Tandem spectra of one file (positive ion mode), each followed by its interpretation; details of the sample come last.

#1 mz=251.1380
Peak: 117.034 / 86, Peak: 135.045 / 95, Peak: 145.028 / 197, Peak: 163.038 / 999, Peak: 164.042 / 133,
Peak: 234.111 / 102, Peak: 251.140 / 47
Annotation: Likely Caffeoyl putrescin, NCCCCNC(=O)C=Cc1ccc(O)c(O)c1 (C13H18N2O3, [M+H]+). Likely class: Cinnamic acids and derivatives. RT 33 s.
Structure candidates for C13H18N2O3 [M+H]+, most likely first: Caffeoyl putrescin, NCCCCNC(=O)C=Cc1ccc(O)c(O)c1: 88%; something else: 12%
Assigned peaks: 117.034: C8H5O+; 135.045: C8H7O2+ from *C=Cc1ccc(O)c(O)c1; 163.038: C9H7O3+ caffeoyl acylium; 234.111: C13H16NO3+ (NH3 lost); 251.140: C13H19N2O3+ precursor

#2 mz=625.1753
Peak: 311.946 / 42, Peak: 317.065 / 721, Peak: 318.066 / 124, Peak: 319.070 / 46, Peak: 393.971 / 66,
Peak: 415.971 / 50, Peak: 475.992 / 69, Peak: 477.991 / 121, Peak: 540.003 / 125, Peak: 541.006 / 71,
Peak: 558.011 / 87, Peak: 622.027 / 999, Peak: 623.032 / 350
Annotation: Composition C28H33O16+; not identified further. Some main peaks are unassigned, so the spectrum may be mixed. RT 182 s.

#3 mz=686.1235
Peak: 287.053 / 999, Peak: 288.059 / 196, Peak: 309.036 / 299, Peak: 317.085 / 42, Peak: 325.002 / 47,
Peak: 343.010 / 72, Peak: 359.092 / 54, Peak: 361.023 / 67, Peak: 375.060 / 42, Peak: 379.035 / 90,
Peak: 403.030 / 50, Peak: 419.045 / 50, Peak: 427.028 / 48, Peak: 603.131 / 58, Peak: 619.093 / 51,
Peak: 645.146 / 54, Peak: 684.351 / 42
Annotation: Formula candidates: C27H28NO20+, score 0.10. RT 187 s.

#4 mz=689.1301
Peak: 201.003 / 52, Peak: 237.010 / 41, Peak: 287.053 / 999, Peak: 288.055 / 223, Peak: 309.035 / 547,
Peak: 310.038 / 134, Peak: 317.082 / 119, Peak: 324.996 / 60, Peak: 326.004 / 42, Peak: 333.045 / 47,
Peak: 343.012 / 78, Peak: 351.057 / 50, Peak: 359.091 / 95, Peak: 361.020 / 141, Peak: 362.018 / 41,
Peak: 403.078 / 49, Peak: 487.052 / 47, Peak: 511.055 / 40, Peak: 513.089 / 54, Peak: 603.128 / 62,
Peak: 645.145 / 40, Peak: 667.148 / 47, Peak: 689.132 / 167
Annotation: Tentatively Luteolin 7-O-(2-apiosyl-6-malonyl)-glucoside, O=C(O)CC(=O)OCC1OC(Oc2cc(O)c3c(=O)cc(-c4ccc(O)c(O)c4)oc3c2)C(OC2OCC(O)(CO)C2O)C(O)C1O or a related isomer (C29H30O18, [M+Na]+). Likely class: Flavonoids. RT 187 s.
Structure candidates for C29H30O18 [M+Na]+, most likely first: Luteolin 7-O-(2-apiosyl-6-malonyl)-glucoside, O=C(O)CC(=O)OCC1OC(Oc2cc(O)c3c(=O)cc(-c4ccc(O)c(O)c4)oc3c2)C(OC2OCC(O)(CO)C2O)C(O)C1O: 21%; something else: 79%
Assigned peaks: 201.003: C7H5O7+; 237.010: C3H9O12+; 351.057: C12H15O12+; 513.089: C21H21O15+; 603.128: C26H28NaO15+ (C3H2O3 lost); 645.145: C28H30NaO16+ (CO2 lost); 689.132: C29H30NaO18+ precursor

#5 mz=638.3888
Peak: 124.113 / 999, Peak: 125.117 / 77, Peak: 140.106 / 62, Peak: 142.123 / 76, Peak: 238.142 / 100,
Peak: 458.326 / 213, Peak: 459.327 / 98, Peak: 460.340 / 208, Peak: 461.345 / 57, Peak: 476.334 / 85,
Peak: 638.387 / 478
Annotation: Formula candidates: C34H56NO10+, score 0.14. Mass differences fit C6H12O6 to 458.326. Fragments with one fitting formula: 124.113 C8H14N+. RT 194 s.

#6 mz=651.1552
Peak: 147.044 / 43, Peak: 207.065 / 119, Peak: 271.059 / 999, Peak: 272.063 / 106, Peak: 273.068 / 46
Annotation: Tentatively Malonylapiin, O=C(O)CC(=O)OCC1OC(Oc2cc(O)c3c(=O)cc(-c4ccc(O)cc4)oc3c2)C(OC2OCC(O)(CO)C2O)C(O)C1O or a related isomer (C29H30O17, [M+H]+). Likely class: Flavonoids. RT 201 s.
Structure candidates, most likely first: Malonylapiin, O=C(O)CC(=O)OCC1OC(Oc2cc(O)c3c(=O)cc(-c4ccc(O)cc4)oc3c2)C(OC2OCC(O)(CO)C2O)C(O)C1O as [M+H]+: 24%; O=C(O)CC(=O)OCC1OC(Oc2cc3c(O)cc(O)cc3[o+]c2-c2ccc(O)cc2)C(OC2OCC(O)C(O)C2O)C(O)C1O as [M]+: 6%; something else: 70%
Assigned peaks: 147.044: C9H7O2+; 207.065: C11H11O4+; 271.059: C15H11O5+

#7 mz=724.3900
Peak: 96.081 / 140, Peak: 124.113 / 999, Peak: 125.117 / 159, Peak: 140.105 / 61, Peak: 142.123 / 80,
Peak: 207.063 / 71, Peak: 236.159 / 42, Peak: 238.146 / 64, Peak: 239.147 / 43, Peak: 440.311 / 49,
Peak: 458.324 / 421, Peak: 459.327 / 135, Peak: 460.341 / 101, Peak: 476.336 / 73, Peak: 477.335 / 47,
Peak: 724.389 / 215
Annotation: Best ion formula, uncertain: C37H58NO13+. RT 202 s.
Assigned peaks: 96.081: C6H10N+; 124.113: C8H14N+; 142.123: C8H16NO+; 460.341: C28H46NO4+; 476.336: C28H46NO5+; 477.335: C32H45O3+; 724.389: C37H58NO13+ precursor

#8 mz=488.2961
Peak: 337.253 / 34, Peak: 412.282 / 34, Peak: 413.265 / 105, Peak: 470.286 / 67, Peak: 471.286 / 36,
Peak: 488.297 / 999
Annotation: [M+Na]+ of C26H43NO6; best candidate, uncertain: glycocholic acid, CC(CCC(=O)NCC(=O)O)C1CCC2C3C(O)CC4CC(O)CCC4(C)C3CC(O)C12C. Likely class: Steroids and steroid derivatives. RT 250 s.
Structure candidates for C26H43NO6 [M+Na]+, most likely first: glycocholic acid, CC(CCC(=O)NCC(=O)O)C1CCC2C3C(O)CC4CC(O)CCC4(C)C3CC(O)C12C: 59%; CC(CCC(=O)NCC(=O)O)C1CCC2C3CC(O)C4CC(O)CCC4(C)C3CC(O)C12C: 4%; something else: 37%
Assigned peaks: 337.253: C24H33O+; 413.265: C24H38NaO4+ (C2H5NO2 lost); 470.286: C26H41NNaO5+ (H2O lost); 488.297: C26H43NNaO6+ precursor

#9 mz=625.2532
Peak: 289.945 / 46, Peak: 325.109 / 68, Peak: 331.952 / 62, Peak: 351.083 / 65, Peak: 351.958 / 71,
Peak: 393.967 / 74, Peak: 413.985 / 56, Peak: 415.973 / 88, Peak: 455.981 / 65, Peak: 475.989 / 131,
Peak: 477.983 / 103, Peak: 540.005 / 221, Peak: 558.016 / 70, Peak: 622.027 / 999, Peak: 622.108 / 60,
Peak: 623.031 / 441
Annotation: Best ion formula, uncertain: C36H37N2O8+. Some main peaks are unassigned, so the spectrum may be mixed. RT 260 s.

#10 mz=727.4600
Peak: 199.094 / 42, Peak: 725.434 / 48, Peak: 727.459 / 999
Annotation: Best ion formula, uncertain: C37H68NaO12+. A better scan would help confirm this. RT 378 s.

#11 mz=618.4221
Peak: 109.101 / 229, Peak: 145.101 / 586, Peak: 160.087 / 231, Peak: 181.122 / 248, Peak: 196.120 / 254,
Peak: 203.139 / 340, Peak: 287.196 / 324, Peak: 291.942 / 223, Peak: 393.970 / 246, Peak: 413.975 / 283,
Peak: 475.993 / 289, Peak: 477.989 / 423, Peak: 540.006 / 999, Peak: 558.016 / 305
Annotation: Best ion formula, uncertain: C32H60NO10+. This spectrum alone may not be enough to confirm it. Some main peaks are unassigned, so the spectrum may be mixed. RT 439 s.

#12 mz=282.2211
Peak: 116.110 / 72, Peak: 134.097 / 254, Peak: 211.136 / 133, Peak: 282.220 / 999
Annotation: [M+H]+ of C20H27N; best candidate, uncertain: N-phenyl-4-(2,4,4-trimethylpentan-2-yl)aniline, CC(C)(C)CC(C)(C)c1ccc(Nc2ccccc2)cc1. Likely class: Benzene and substituted derivatives. RT 459 s.
Structure candidates for C20H27N [M+H]+, most likely first: N-phenyl-4-(2,4,4-trimethylpentan-2-yl)aniline, CC(C)(C)CC(C)(C)c1ccc(Nc2ccccc2)cc1: 54%; DBDPA, CC(C)(C)c1ccc(Nc2ccc(C(C)(C)C)cc2)cc1: 10%; 4-(2-methylheptan-2-yl)-N-phenylaniline, CCCCCC(C)(C)c1ccc(Nc2ccccc2)cc1: 6%; something else: 30%
Assigned peaks: 134.097: C9H12N+; 282.220: C20H28N+ precursor

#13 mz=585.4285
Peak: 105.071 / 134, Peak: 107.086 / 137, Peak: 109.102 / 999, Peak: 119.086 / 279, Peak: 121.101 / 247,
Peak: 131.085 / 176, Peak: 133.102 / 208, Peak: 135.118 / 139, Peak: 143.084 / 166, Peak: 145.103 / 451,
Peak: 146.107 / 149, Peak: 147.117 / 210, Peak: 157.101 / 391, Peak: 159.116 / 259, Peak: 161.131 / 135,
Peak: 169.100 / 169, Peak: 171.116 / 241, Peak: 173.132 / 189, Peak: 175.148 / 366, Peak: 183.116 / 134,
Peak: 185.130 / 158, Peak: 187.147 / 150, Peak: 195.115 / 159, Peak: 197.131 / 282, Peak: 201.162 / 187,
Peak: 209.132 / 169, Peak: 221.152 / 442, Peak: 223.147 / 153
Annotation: C40H57O3+; most likely C40H56O3 as [M+H]+. No structure assigned. RT 477 s.
Structure candidates for C40H56O3 [M+H]+, most likely first: Antheraxanthin, CC(C=CC=C(C)C=CC1=C(C)CC(O)CC1(C)C)=CC=CC=C(C)C=CC=C(C)C=CC12OC1(C)CC(O)CC2(C)C: 24%; capsanthin, CC(C=CC=C(C)C=CC(=O)C1(C)CC(O)CC1(C)C)=CC=CC=C(C)C=CC=C(C)C=CC1=C(C)CC(O)CC1(C)C: 21%; CC(=O)CCCC(C)(C)C(=O)C=CC(C)=CC=CC(C)=CC=CC=C(C)C=CC=C(C)C=CC12OC1(C)CCCC2(C)C: 4%; something else: 51%
Assigned peaks: 105.071: C8H9+; 107.086: C8H11+; 109.102: C8H13+; 119.086: C9H11+; 121.101: C9H13+; 131.085: C10H11+; 133.102: C10H13+; 135.118: C10H15+; 143.084: C11H11+; 147.117: C11H15+; 157.101: C12H13+; 159.116: C12H15+; 161.131: C12H17+; 169.100: C13H13+; 171.116: C13H15+; 173.132: C13H17+; 175.148: C13H19+; 183.116: C14H15+; 187.147: C14H19+; 197.131: C15H17+; 209.132: C16H17+; 221.152: C14H21O2+; 223.147: C17H19+

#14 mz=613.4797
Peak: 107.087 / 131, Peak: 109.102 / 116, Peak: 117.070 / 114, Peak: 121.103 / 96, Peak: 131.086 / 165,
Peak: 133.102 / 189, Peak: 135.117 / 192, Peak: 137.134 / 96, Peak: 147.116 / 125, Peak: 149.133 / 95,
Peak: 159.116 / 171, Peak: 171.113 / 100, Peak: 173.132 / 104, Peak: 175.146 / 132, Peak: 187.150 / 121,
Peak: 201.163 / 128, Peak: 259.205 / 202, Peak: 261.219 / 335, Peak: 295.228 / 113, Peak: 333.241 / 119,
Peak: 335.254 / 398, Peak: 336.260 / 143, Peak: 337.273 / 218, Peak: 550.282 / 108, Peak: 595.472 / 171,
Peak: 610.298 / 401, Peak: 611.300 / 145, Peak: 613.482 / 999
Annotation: Composition C39H65O5+; not identified further. Likely class: Glycerolipids. RT 496 s.
Assigned peaks: 109.102: C8H13+; 117.070: C9H9+; 131.086: C10H11+; 133.102: C10H13+; 135.117: C10H15+; 147.116: C11H15+; 149.133: C11H17+; 159.116: C12H15+; 173.132: C13H17+; 201.163: C15H21+; 259.205: C18H27O+; 261.219: C18H29O+; 295.228: C18H31O3+; 333.241: C21H33O3+; 337.273: C21H37O3+; 595.472: C39H63O4+ (H2O lost); 613.482: C39H65O5+ precursor

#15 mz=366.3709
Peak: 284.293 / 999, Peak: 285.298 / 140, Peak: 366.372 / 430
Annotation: Tentatively N-cyclohexyloctadecanamide, CCCCCCCCCCCCCCCCCC(=O)NC1CCCCC1 or a related isomer (C24H47NO, [M+H]+). RT 536 s.
Structure candidates for C24H47NO [M+H]+, most likely first: N-cyclohexyloctadecanamide, CCCCCCCCCCCCCCCCCC(=O)NC1CCCCC1: 66%; something else: 34%
Assigned peaks: 284.293: C18H38NO+ (C6H10 lost); 366.372: C24H48NO+ precursor

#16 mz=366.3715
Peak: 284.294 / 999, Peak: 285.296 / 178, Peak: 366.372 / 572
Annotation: Tentatively N-cyclohexyloctadecanamide, CCCCCCCCCCCCCCCCCC(=O)NC1CCCCC1 or a related isomer (C24H47NO, [M+H]+). RT 537 s.
Structure candidates for C24H47NO [M+H]+, most likely first: N-cyclohexyloctadecanamide, CCCCCCCCCCCCCCCCCC(=O)NC1CCCCC1: 66%; something else: 34%
Assigned peaks: 284.294: C18H38NO+ (C6H10 lost); 366.372: C24H48NO+ precursor

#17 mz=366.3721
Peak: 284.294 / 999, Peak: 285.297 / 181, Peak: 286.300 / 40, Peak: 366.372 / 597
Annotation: Tentatively N-cyclohexyloctadecanamide, CCCCCCCCCCCCCCCCCC(=O)NC1CCCCC1 or a related isomer (C24H47NO, [M+H]+). RT 539 s.
Structure candidates for C24H47NO [M+H]+, most likely first: N-cyclohexyloctadecanamide, CCCCCCCCCCCCCCCCCC(=O)NC1CCCCC1: 66%; something else: 34%
Assigned peaks: 284.294: C18H38NO+ (C6H10 lost); 366.372: C24H48NO+ precursor

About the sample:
Organism or sample type: Capsicum annuum
Instrument: maXis
Sample metadata: method: maXis QTOF, C18, positive mode; material: stem
Project: 3D Nightshade MaXis
Tags: Plant, Metabolomics, Untargeted Metabolomics, Nightshade
